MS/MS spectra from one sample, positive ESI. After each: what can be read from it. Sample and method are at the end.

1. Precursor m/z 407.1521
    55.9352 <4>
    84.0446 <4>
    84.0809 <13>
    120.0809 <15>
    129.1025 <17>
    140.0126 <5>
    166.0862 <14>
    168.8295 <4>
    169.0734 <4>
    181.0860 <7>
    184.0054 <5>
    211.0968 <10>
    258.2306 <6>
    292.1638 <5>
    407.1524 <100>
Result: Low-mass fragments fit 129.1025 C6H13N2O+, 120.0809 C8H10N+, 84.0809 C5H10N+, 84.0446 C4H6NO+. No formula scored well. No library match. RT 30 s.

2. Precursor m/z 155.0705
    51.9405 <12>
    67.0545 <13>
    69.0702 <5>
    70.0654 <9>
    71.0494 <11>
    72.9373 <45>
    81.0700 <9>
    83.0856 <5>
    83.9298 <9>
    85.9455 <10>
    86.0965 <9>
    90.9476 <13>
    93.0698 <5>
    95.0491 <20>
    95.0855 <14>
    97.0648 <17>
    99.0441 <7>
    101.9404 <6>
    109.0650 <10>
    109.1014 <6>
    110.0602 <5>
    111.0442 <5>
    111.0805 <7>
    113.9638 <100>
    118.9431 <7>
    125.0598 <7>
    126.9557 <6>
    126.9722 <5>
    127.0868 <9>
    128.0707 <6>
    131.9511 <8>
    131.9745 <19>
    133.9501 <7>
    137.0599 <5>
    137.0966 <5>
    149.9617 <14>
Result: Likely formula C8H10O3 ([M+H]+, ion C8H11O3+). Much of the strong signal is not assigned to this ion. RT 111 s.

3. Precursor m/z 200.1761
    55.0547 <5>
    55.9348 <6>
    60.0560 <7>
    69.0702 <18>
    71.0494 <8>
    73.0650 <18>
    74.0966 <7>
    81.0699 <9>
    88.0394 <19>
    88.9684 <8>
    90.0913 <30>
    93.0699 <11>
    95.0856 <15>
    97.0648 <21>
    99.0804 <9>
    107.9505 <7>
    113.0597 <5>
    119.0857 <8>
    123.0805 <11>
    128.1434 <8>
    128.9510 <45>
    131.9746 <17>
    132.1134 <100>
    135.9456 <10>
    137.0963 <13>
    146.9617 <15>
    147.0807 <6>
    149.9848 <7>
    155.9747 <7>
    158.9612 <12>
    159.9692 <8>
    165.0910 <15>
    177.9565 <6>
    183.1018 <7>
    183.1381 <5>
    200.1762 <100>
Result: Best ion formula, uncertain: C10H22N3O+. RT 124 s.
Peak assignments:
- 55.0547: C4H7+ loss of C6H15N3O
- 69.0702: C5H9+ loss of C5H13N3O
- 71.0494: C4H7O+ loss of C6H15N3
- 73.0650: C4H9O+ loss of C6H13N3
- 74.0966: C4H12N+ loss of C6H10N2O
- 81.0699: C6H9+ loss of C4H13N3O
- 90.0913: C4H12NO+ loss of C6H10N2
- 93.0699: C7H9+ loss of C3H13N3O
- 95.0856: C7H11+ loss of C3H11N3O
- 97.0648: C6H9O+ loss of C4H13N3
- 99.0804: C6H11O+ loss of C4H11N3
- 128.1434: C8H18N+ loss of C2H4N2O
- 132.1134: C5H14N3O+ loss of C5H8
- 200.1762: C10H22N3O+ (precursor)

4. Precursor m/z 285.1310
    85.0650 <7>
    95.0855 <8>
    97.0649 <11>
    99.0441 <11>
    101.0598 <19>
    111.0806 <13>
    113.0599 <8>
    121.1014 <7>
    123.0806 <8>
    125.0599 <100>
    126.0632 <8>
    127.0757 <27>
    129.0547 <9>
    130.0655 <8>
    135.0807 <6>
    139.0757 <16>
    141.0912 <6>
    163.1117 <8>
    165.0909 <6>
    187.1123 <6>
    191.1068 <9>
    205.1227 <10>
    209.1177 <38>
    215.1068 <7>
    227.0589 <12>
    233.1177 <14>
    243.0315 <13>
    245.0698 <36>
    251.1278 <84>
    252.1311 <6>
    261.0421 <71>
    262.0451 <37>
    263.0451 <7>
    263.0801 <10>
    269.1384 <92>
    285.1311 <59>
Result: Best ion formula, uncertain: C12H22NaO6+. This ion alone may not settle the call. RT 181 s.

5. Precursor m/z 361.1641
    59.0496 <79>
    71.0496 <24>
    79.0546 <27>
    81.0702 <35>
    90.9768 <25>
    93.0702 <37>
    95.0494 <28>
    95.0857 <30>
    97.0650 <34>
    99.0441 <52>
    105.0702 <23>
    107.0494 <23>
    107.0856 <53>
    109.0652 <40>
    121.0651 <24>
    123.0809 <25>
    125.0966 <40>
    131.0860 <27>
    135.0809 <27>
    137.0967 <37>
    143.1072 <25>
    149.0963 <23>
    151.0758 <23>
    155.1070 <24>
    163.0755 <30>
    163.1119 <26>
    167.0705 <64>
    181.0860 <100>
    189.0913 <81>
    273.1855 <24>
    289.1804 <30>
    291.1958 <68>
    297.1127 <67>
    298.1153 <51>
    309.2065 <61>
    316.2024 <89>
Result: Best ion formula, uncertain: C20H25O6+. RT 194 s.
Peak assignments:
- 59.0496: C3H7O+
- 71.0496: C4H7O+
- 79.0546: C6H7+
- 81.0702: C6H9+
- 93.0702: C7H9+
- 95.0494: C6H7O+
- 95.0857: C7H11+
- 97.0650: C6H9O+
- 99.0441: C5H7O2+
- 105.0702: C8H9+
- 107.0494: C7H7O+
- 107.0856: C8H11+
- 109.0652: C7H9O+
- 121.0651: C8H9O+
- 123.0809: C8H11O+
- 125.0966: C8H13O+
- 131.0860: C10H11+
- 135.0809: C9H11O+
- 137.0967: C9H13O+
- 143.1072: C8H15O2+
- 149.0963: C10H13O+
- 151.0758: C9H11O2+
- 155.1070: C9H15O2+
- 163.0755: C10H11O2+ loss of C10H14O4
- 163.1119: C11H15O+ loss of C9H10O5
- 167.0705: C9H11O3+ loss of C11H14O3
- 181.0860: C10H13O3+ loss of C10H12O3
- 189.0913: C12H13O2+ loss of C8H12O4
- 273.1855: C18H25O2+ loss of C2O4
- 289.1804: C18H25O3+ loss of C2O3
- 297.1127: C18H17O4+ loss of C2H8O2

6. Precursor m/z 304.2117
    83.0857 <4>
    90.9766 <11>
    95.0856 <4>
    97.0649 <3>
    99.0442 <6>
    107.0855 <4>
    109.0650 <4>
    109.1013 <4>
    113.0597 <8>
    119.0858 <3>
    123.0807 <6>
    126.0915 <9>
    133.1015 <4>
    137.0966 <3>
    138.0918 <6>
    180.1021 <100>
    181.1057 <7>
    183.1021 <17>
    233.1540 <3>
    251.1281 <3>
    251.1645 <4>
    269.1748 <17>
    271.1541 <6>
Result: Best ion formula, uncertain: C15H30NO5+. This ion alone may not settle the call. Much of the strong signal is not assigned to this ion. RT 203 s.

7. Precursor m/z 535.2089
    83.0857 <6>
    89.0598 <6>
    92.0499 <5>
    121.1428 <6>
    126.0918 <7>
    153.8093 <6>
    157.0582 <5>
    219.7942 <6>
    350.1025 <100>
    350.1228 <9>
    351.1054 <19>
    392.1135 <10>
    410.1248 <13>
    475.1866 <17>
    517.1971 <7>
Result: Losses from the precursor: C2H4O2 to 475.1866. Low-mass fragments fit 126.0918 C7H12NO+, 89.0598 C4H9O2+, 83.0857 C6H11+. No formula scored well. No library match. RT 228 s.

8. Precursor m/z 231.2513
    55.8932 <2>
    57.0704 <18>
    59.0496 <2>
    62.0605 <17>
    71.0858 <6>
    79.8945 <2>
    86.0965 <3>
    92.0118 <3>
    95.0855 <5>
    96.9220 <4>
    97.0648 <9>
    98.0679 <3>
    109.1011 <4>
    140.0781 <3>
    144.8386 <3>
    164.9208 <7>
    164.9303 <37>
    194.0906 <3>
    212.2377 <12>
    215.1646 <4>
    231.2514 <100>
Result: Best ion formula, uncertain: C14H32NO+. The selected precursor is its M+1 isotope peak. RT 255 s.

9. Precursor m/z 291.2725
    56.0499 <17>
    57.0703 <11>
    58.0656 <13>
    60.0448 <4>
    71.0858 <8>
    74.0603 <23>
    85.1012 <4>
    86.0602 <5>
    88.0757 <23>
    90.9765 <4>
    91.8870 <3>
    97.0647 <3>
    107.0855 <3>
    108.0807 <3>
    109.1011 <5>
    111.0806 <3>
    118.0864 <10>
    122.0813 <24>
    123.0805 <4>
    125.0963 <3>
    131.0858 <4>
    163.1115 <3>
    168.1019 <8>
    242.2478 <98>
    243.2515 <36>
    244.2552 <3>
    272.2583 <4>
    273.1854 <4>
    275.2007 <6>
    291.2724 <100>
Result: Likely formula C16H35NO3 ([M+H]+, ion C16H36NO3+). The selected precursor is its M+1 isotope peak. RT 257 s.

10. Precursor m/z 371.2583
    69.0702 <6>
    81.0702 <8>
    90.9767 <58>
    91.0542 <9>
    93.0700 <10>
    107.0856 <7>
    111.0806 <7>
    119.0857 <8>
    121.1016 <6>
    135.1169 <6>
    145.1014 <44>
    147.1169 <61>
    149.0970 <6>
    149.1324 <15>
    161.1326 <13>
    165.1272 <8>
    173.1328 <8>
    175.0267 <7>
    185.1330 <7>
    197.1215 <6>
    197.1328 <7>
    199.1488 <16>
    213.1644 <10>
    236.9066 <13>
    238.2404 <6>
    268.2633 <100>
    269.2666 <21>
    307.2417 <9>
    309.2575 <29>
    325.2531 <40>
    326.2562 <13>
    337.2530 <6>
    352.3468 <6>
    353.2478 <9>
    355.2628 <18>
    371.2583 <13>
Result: Composition C24H35O3+; not identified further. A better scan would help confirm this. RT 286 s.
Peak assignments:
- 69.0702: C5H9+
- 81.0702: C6H9+
- 91.0542: C7H7+
- 93.0700: C7H9+
- 107.0856: C8H11+
- 111.0806: C7H11O+
- 119.0857: C9H11+
- 121.1016: C9H13+
- 135.1169: C10H15+
- 145.1014: C11H13+
- 147.1169: C11H15+
- 149.0970: C10H13O+
- 149.1324: C11H17+
- 161.1326: C12H17+
- 165.1272: C11H17O+
- 173.1328: C13H17+ loss of C11H18O3
- 185.1330: C14H17+ loss of C10H18O3
- 197.1328: C15H17+ loss of C9H18O3
- 199.1488: C15H19+ loss of C9H16O3
- 213.1644: C16H21+ loss of C8H14O3
- 307.2417: C23H31+ loss of CH2O2 + H2O
- 309.2575: C23H33+ loss of CH2O3
- 325.2531: C23H33O+ loss of CH2O2
- 353.2478: C24H33O2+ loss of H2O
- 371.2583: C24H35O3+ (precursor)
Structure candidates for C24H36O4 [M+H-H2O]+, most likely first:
- 3,12-Diketocholanic acid, CC(CCC(=O)O)C1CCC2C3CCC4CC(=O)CCC4(C)C3CC(=O)C12C: 0.38
- something else: 0.62

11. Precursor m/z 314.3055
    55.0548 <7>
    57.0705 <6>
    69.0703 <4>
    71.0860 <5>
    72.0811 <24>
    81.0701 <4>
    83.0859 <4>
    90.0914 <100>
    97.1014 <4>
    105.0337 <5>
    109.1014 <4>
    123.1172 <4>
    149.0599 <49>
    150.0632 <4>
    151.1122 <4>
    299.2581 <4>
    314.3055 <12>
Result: Likely formula C19H39NO2 ([M+H]+, ion C19H40NO2+). RT 374 s.
Peak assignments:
- 55.0548: C4H7+
- 57.0705: C4H9+
- 71.0860: C5H11+
- 72.0811: C4H10N+
- 81.0701: C6H9+
- 90.0914: C4H12NO+
- 97.1014: C7H13+
- 109.1014: C8H13+
- 314.3055: C19H40NO2+ (precursor)
